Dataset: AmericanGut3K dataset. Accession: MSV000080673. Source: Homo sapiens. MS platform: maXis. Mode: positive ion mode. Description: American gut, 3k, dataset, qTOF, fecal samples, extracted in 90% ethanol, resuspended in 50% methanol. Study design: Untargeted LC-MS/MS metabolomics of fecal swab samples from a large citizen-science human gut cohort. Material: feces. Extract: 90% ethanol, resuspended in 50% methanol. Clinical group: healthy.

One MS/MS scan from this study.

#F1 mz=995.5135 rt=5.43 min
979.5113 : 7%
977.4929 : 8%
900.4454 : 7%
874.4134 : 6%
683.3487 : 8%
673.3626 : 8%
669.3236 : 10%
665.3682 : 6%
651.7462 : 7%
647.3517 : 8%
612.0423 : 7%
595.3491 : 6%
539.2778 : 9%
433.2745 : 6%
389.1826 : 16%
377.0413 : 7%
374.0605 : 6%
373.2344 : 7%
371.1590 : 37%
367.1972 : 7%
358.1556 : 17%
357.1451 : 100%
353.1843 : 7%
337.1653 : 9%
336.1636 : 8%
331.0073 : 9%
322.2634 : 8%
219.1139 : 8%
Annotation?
Best ion formula, uncertain: C54H71N6O12+.
Fragment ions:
336.1636: C14H26NO8+
353.1843: C21H25N2O3+
900.4454: C53H62N3O10+ (CH9N3O2 lost)
